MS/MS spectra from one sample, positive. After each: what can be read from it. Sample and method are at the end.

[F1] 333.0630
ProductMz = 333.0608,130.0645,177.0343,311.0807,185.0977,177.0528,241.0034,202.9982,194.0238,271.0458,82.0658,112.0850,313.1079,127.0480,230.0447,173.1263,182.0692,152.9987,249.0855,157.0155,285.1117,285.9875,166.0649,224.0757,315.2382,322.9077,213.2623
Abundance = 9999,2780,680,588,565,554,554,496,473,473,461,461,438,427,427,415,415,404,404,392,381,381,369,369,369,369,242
ann = C12H14N4NaO4S+ (precursor),C9H8N+,C8H10NaOS+ loss of C4H4N4O3,-,-,C8H10NaO3+ loss of C4H4N4OS,-,-,-,-,C5H8N+,-,-,C3H8N2NaO2+,-,-,C9H9N3Na+ loss of C3H5NO4S,-,-,-,-,-,-,-,-,-,-
ID: [M+Na]+ of C12H14N4O4S; best candidate, uncertain: Sulfadimethoxine, COc1cc(NS(=O)(=O)c2ccc(N)cc2)nc(OC)n1. Likely class: Benzene and substituted derivatives. This ion alone may not settle the call. Confidence 0.51. RT = 3.4 min

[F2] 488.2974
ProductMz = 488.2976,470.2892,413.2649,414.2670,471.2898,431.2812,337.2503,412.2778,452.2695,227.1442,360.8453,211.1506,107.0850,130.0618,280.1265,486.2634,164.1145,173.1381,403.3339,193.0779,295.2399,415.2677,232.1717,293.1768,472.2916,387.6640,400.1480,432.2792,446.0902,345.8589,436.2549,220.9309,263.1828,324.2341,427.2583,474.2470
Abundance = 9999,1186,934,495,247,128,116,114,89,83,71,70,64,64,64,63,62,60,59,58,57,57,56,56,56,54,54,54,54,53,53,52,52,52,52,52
ann = C26H43NNaO6+ (precursor),C26H41NNaO5+ loss of H2O,C24H38NaO4+ loss of C2H5NO2,-,-,-,-,-,-,-,-,-,C8H11+,C7H9NNa+,-,-,-,-,-,-,-,-,-,-,-,-,-,-,-,-,-,-,-,-,-,-
ID: Likely glycocholic acid, CC(CCC(=O)NCC(=O)O)C1CCC2C3C(O)CC4CC(O)CCC4(C)C3CC(O)C12C or a close isomer (C26H43NO6, [M+Na]+). Likely class: Steroids and steroid derivatives. A better scan would help confirm this. Confidence 0.89. RT = 4.2 min.
Ranked candidates for C26H43NO6 [M+Na]+: glycocholic acid, CC(CCC(=O)NCC(=O)O)C1CCC2C3C(O)CC4CC(O)CCC4(C)C3CC(O)C12C (0.18); CC(CCC(=O)NCC(=O)O)C1CCC2C3CC(O)C4CC(O)CCC4(C)C3CC(O)C12C (0.07); CC(CCC(=O)NCC(=O)O)C1CCC2C3(O)CCC4CC(O)CCC4(C)C3CC(O)C12C (0.07); glycohyocholic acid, CC(CCC(=O)NCC(=O)O)C1CCC2C3C(O)C(O)C4CC(O)CCC4(C)C3CCC12C (0.04); none of these (0.64)

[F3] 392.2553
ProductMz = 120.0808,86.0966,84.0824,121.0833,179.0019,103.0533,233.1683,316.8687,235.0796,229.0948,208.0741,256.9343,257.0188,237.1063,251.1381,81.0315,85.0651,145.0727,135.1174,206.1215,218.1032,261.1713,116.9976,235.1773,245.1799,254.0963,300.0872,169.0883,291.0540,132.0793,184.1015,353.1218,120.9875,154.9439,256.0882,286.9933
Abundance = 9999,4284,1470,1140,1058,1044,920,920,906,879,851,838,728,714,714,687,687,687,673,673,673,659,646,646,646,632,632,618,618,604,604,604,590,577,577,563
ann = C8H10N+,C5H12N+,-,-,-,C8H7+,-,-,-,-,-,-,-,-,C13H19N2O3+ loss of C8H15NO,-,C5H9O+,-,C10H15+,-,-,-,-,-,-,-,-,-,-,-,-,-,-,-,-,-
ID: Tentatively Leu-Phe-Leu, CC(C)CC(N)C(=O)NC(Cc1ccccc1)C(=O)NC(CC(C)C)C(=O)O or a related isomer (C21H33N3O4, [M+H]+). Confidence 0.50. RT = 3.0 min.
Ranked candidates for C21H33N3O4 [M+H]+: Leu-Phe-Leu, CC(C)CC(N)C(=O)NC(Cc1ccccc1)C(=O)NC(CC(C)C)C(=O)O (0.15); Phe-Ile-Ile, CCC(C)C(NC(=O)C(NC(=O)C(N)Cc1ccccc1)C(C)CC)C(=O)O (0.09); Phe-Leu-Ile, CCC(C)C(NC(=O)C(CC(C)C)NC(=O)C(N)Cc1ccccc1)C(=O)O (0.09); Ile-Phe-Leu, CCC(C)C(N)C(=O)NC(Cc1ccccc1)C(=O)NC(CC(C)C)C(=O)O (0.08); Phe-Leu-Leu, CC(C)CC(NC(=O)C(CC(C)C)NC(=O)C(N)Cc1ccccc1)C(=O)O (0.07); none of these (0.52)

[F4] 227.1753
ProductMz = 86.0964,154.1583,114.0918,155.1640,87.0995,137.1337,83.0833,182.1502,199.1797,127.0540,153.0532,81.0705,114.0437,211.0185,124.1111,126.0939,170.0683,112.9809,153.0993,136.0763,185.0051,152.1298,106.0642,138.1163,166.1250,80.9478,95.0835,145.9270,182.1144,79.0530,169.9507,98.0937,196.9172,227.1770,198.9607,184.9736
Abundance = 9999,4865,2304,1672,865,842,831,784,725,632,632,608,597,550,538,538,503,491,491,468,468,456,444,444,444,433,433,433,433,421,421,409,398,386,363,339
ann = C5H12N+ loss of C7H11NO2,C10H20N+ loss of C2H3NO2,C6H12NO+ loss of C6H11NO,-,-,-,-,-,C11H23N2O+ loss of CO,-,-,C6H9+ loss of C6H14N2O2,-,-,C8H14N+ loss of C4H9NO2,-,-,-,-,-,-,-,C7H8N+ loss of C5H15NO2,-,-,-,-,-,-,-,-,-,-,C12H23N2O2+ (precursor),-,-
ID: The ion is C12H23N2O2+. Likely class: Carboxylic acids and derivatives. A better scan would help confirm this. Confidence 0.97. RT = 3.2 min.
Ranked candidates: Leucylleucine, CC(C)CC(N)C(=O)NC(CC(C)C)C(=O)O as [M+H-H2O]+ (0.10); Cyclo(L-leucyl-leucyl), CC(C)CC1NC(=O)C(CC(C)C)NC1=O as [M+H]+ (0.06); Cyclo-(Leu-Ile), CCC(C)C1N=C(O)C(CC(C)C)N=C1O as [M+H]+ (0.05); none of these (0.79)

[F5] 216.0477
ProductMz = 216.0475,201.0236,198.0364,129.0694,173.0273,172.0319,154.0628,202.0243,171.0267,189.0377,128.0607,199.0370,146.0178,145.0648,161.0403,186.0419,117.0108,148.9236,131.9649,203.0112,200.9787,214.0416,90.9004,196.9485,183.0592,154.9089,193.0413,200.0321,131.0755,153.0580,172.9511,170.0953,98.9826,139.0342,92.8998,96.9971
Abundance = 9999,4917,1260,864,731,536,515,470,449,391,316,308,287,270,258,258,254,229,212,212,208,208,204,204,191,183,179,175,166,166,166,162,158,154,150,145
ann = -,C11H7NOS+•,C12H8NS+ loss of H2O,C10H9+ loss of C2HNOS,-,-,-,-,C11H7S+ loss of CH3NO,C11H9OS+ loss of HCN,-,-,-,C10H9O+ loss of C2HNS,-,-,-,-,-,-,-,-,-,-,-,-,-,-,-,-,-,-,-,-,-,-
ID: Ion C12H10NOS+, likely [M+H]+ of C12H9NOS; structure open. A better scan would help confirm this. Confidence 0.75. RT = 4.3 min

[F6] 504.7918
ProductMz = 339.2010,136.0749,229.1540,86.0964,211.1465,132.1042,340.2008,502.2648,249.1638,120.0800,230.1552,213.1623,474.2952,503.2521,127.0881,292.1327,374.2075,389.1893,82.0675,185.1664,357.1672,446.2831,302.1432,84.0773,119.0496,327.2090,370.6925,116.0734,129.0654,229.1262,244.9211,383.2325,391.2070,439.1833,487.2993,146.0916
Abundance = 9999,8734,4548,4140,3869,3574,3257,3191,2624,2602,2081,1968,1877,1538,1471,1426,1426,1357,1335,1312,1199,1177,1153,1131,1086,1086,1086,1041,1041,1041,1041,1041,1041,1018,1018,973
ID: Fragments with one fitting formula: 146.0916 C5H12N3O2+, 129.0654 C5H9N2O2+, 120.0800 C8H10N+, 86.0964 C5H12N+. Commonly read as 120.0800 (phenylalanine immonium), 86.0964 (leucine or isoleucine immonium), though other structures fit. Formula: undetermined. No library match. RT = 3.3 min

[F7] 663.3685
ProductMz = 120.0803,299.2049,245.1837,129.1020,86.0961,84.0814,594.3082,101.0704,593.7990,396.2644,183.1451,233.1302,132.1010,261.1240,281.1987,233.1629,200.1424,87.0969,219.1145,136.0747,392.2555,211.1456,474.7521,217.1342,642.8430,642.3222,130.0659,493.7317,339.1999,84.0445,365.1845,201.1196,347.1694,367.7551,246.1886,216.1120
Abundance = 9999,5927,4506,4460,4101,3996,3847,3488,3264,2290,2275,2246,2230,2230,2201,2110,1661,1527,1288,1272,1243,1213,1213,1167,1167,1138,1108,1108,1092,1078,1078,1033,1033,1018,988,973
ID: Fragments with one fitting formula: 130.0659 C9H8N+, 120.0803 C8H10N+, 101.0704 C4H9N2O+, 86.0961 C5H12N+, 84.0814 C5H10N+, 84.0445 C4H6NO+. Commonly read as 120.0803 (phenylalanine immonium), 86.0961 (leucine or isoleucine immonium), 84.0814 (lysine or pipecolate immonium), though other structures fit. Formula: undetermined. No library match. RT = 3.0 min

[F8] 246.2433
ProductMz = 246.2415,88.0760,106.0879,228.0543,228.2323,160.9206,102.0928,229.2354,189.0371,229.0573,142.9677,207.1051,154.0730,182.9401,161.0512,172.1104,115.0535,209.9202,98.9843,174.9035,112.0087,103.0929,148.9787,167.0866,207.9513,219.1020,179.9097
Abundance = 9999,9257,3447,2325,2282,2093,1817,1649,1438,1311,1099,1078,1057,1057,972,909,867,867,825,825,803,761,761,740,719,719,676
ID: The ion is C14H32NO2+. RT = 3.6 min

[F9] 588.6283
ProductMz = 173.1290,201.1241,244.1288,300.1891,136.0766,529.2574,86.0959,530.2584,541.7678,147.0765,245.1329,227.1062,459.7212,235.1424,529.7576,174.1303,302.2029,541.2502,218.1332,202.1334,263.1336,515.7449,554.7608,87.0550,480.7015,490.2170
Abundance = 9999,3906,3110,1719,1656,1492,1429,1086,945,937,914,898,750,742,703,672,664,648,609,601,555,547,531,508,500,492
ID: Fragments with one fitting formula: 147.0765 C5H11N2O3+, 87.0550 C3H7N2O+, 86.0959 C5H12N+. Formula: undetermined. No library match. RT = 3.2 min

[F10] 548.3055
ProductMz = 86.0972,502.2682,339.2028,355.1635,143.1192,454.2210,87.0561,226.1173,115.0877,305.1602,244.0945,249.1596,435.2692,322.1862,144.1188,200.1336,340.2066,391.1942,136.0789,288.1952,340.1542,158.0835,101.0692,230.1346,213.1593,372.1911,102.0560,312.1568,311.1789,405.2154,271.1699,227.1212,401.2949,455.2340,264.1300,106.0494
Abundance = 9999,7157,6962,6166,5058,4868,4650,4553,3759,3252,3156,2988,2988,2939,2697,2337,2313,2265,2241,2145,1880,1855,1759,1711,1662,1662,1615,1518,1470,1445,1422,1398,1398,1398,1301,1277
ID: Fragments with one fitting formula: 106.0494 C3H8NO3+, 86.0972 C5H12N+. Commonly read as 86.0972 (leucine or isoleucine immonium), though other structures fit. Formula: undetermined. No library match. RT = 3.2 min

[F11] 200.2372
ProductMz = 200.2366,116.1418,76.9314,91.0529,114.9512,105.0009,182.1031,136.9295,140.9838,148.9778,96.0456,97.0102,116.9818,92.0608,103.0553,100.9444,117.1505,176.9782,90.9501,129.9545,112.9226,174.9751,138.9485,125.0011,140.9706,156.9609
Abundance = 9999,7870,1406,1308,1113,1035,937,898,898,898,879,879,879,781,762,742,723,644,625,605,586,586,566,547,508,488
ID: Best ion formula, uncertain: C13H30N+. Some main peaks are unassigned, so the spectrum may be mixed. RT = 3.8 min

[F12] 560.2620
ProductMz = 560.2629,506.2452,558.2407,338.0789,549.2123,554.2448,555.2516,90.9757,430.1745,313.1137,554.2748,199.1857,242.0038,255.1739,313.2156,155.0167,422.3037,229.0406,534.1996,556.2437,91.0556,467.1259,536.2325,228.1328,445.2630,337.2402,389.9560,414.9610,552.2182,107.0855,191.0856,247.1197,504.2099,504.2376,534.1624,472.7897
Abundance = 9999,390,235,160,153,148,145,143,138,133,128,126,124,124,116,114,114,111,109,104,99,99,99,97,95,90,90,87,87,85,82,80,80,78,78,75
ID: Fragments with one fitting formula: 107.0855 C8H11+. Formula: undetermined. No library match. RT = 4.0 min

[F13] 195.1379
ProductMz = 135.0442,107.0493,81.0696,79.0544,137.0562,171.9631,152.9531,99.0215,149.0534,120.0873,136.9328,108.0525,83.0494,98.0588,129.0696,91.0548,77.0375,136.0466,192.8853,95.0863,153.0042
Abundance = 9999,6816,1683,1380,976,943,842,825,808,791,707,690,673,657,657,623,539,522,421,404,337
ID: The ion is C12H19O2+. A better scan would help confirm this. RT = 4.1 min

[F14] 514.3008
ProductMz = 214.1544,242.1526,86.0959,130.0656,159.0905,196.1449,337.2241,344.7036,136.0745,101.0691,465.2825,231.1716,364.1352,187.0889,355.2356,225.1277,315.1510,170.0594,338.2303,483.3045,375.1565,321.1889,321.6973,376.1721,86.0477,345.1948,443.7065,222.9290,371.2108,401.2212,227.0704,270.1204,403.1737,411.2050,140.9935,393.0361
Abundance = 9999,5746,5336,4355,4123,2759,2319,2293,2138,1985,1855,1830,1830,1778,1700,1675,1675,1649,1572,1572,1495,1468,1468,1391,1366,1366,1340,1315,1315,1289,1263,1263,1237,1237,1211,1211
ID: Fragments with one fitting formula: 130.0656 C9H8N+, 86.0959 C5H12N+. Commonly read as 130.0656 (indole methylene), 86.0959 (leucine or isoleucine immonium), though other structures fit. Formula: undetermined. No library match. RT = 3.2 min

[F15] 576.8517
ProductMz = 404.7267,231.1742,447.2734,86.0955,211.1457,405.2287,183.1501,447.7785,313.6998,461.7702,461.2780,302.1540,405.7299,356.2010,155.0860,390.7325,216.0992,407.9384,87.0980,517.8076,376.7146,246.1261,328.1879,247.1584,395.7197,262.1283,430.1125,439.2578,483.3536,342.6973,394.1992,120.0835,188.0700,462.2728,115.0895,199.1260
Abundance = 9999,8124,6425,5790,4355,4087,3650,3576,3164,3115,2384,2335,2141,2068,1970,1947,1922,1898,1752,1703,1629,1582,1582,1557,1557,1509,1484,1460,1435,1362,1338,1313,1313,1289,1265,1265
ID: Fragments with one fitting formula: 155.0860 C12H11+, 86.0955 C5H12N+. Commonly read as 86.0955 (leucine or isoleucine immonium), though other structures fit. Formula: undetermined. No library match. RT = 3.0 min

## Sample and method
Sample origin: Cutibacterium acnes
Instrument: maXis
Study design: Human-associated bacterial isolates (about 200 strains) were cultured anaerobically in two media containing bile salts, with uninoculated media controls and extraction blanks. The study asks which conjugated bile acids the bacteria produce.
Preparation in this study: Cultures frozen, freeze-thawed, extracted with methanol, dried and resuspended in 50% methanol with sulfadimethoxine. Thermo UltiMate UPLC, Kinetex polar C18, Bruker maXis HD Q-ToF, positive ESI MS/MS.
Time: 72 h anaerobic incubation
Material: bacterial culture
Strain: Propionibacterium acnes HL050PA3
Method: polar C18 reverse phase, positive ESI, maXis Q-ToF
Extract: methanol
Medium: fecal culture medium with bile salts
Title: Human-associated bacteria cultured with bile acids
